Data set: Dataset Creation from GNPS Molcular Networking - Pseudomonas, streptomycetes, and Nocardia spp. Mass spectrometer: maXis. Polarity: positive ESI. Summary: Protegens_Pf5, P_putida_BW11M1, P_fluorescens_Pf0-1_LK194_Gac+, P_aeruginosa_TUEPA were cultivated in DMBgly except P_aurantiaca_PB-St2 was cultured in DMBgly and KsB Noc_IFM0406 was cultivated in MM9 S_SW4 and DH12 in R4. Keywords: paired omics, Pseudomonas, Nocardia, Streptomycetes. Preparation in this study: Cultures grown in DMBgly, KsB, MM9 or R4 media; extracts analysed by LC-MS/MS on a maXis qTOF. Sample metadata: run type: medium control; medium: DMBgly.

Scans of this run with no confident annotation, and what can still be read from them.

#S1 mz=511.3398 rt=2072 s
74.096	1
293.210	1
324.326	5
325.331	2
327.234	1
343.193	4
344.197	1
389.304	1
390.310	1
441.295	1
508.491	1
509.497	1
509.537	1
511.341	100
Tentative composition C30H48NaO5+.

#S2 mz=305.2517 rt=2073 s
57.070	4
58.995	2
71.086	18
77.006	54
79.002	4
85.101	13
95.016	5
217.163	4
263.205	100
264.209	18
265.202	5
C17H37O2S+; most likely C17H36O2S as [M+H]+. No structure assigned.
Candidates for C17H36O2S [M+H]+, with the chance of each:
CCCCCCCCCCCCS(=O)CCOC(C)C (in silico) 16%
none of these 84%
Annotated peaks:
263.205 = C14H31O2S+ (loss of C3H6)
95.016 = C2H7O2S+
85.101 = C6H13+
77.006 = C2H5OS+
71.086 = C5H11+

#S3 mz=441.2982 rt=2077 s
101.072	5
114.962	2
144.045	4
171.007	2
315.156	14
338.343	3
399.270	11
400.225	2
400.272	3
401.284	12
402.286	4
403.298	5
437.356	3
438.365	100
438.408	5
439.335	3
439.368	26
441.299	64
Composition C26H42NaO4+; not identified further. Some main peaks are unassigned, so the spectrum may be mixed.

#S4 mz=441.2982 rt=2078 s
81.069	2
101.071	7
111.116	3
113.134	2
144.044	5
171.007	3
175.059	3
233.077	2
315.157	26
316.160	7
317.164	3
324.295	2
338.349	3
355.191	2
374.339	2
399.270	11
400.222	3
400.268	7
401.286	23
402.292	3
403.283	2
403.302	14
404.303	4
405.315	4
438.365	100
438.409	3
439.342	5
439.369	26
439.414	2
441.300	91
Composition C26H42NaO4+; not identified further. Some main peaks are unassigned, so the spectrum may be mixed.

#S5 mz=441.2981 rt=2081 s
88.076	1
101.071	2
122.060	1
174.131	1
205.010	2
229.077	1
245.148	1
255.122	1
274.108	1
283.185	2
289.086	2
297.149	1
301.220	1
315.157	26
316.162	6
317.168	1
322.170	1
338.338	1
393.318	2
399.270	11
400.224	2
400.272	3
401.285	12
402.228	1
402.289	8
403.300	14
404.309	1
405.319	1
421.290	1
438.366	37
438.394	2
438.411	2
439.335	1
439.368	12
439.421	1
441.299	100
Composition C26H42NaO4+; not identified further.

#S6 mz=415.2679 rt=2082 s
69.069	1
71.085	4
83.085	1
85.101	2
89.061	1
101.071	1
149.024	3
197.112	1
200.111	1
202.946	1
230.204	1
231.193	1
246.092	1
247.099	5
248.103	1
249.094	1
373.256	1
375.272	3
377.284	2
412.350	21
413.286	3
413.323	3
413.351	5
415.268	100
Small ions: 85.101 C6H13+, 71.085 C5H11+.

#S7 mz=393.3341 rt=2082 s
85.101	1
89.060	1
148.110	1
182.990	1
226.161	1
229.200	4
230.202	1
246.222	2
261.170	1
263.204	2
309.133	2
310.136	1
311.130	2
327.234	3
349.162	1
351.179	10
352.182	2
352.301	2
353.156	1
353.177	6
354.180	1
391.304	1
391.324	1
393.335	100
Small ions: 89.060 C4H9O2+, 85.101 C6H13+.

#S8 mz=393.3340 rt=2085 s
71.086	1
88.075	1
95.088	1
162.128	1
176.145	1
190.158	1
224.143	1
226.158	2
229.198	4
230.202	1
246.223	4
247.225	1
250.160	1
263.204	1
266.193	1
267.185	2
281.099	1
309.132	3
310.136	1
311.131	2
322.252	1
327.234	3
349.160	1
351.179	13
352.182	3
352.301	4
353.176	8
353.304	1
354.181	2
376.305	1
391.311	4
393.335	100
Small ions: 162.128 C11H16N+, 88.075 C4H10NO+, 71.086 C5H11+.

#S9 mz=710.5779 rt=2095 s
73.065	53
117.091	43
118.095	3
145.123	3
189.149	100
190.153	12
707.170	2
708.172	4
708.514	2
Tentative composition C38H80NO10+.
Annotated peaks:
189.149 = C10H21O3+
117.091 = C6H13O2+
73.065 = C4H9O+

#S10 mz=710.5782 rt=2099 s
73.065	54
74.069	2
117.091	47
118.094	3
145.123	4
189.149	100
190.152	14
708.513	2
Tentative composition C38H80NO10+.
Annotated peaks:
189.149 = C10H21O3+
117.091 = C6H13O2+
73.065 = C4H9O+

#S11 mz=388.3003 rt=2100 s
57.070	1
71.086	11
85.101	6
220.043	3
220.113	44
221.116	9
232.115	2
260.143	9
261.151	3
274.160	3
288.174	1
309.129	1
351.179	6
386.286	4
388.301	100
C28H38N+; most likely C28H37N as [M+H]+. No structure assigned.
Annotated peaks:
388.301 = C28H38N+ precursor
274.160 = C20H20N+ (loss of C8H18)
260.143 = C19H18N+ (loss of C9H20)
220.113 = C16H14N+ (loss of C12H24)
85.101 = C6H13+
71.086 = C5H11+

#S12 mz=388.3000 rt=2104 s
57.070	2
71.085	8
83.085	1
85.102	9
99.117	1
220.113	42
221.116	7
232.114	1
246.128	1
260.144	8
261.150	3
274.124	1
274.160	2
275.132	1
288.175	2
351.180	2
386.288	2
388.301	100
C28H38N+; most likely C28H37N as [M+H]+. No structure assigned.
Annotated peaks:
388.301 = C28H38N+ precursor
288.175 = C21H22N+ (loss of C7H16)
274.160 = C20H20N+ (loss of C8H18)
260.144 = C19H18N+ (loss of C9H20)
220.113 = C16H14N+ (loss of C12H24)
85.102 = C6H13+
71.085 = C5H11+

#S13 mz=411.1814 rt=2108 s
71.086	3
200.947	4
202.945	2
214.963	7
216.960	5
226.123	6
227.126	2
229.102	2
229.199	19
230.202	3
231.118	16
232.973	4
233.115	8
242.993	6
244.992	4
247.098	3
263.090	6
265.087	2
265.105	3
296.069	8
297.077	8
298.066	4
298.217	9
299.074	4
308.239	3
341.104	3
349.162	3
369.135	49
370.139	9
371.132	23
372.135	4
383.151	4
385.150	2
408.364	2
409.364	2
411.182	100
Mass differences fit C3H6 to 369.135, C6H12O6 to 231.118. Small ions: 71.086 C5H11+.

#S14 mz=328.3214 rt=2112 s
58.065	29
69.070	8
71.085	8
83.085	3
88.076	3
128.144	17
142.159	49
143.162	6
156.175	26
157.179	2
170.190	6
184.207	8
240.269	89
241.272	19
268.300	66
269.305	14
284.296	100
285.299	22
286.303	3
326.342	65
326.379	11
C20H42NO2+; most likely C20H41NO2 as [M+H]+. No structure assigned.
Annotated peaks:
284.296 = C18H38NO+ (loss of C2H4O)
268.300 = C18H38N+ (loss of C2H4O2)
240.269 = C16H34N+ (loss of C4H8O2)
184.207 = C12H26N+ (loss of C8H16O2)
170.190 = C11H24N+ (loss of C9H18O2)
156.175 = C10H22N+ (loss of C10H20O2)
142.159 = C9H20N+ (loss of C11H22O2)
128.144 = C8H18N+
71.085 = C5H11+
69.070 = C5H9+
58.065 = C3H8N+

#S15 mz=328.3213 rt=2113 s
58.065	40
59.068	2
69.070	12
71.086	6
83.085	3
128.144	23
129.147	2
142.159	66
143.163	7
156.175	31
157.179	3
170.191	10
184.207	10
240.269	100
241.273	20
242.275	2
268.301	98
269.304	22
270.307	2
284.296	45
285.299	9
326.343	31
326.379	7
C20H42NO2+; most likely C20H41NO2 as [M+H]+. No structure assigned.
Annotated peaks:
284.296 = C18H38NO+ (loss of C2H4O)
268.301 = C18H38N+ (loss of C2H4O2)
240.269 = C16H34N+ (loss of C4H8O2)
184.207 = C12H26N+ (loss of C8H16O2)
170.191 = C11H24N+ (loss of C9H18O2)
156.175 = C10H22N+ (loss of C10H20O2)
142.159 = C9H20N+ (loss of C11H22O2)
128.144 = C8H18N+
71.086 = C5H11+
69.070 = C5H9+
58.065 = C3H8N+

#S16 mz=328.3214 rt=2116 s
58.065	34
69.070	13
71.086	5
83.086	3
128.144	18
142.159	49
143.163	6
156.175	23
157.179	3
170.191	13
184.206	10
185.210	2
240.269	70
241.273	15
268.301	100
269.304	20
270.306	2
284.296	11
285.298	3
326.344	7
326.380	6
C20H42NO2+; most likely C20H41NO2 as [M+H]+. No structure assigned.
Annotated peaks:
284.296 = C18H38NO+ (loss of C2H4O)
268.301 = C18H38N+ (loss of C2H4O2)
240.269 = C16H34N+ (loss of C4H8O2)
184.206 = C12H26N+ (loss of C8H16O2)
170.191 = C11H24N+ (loss of C9H18O2)
156.175 = C10H22N+ (loss of C10H20O2)
142.159 = C9H20N+ (loss of C11H22O2)
128.144 = C8H18N+
71.086 = C5H11+
69.070 = C5H9+
58.065 = C3H8N+
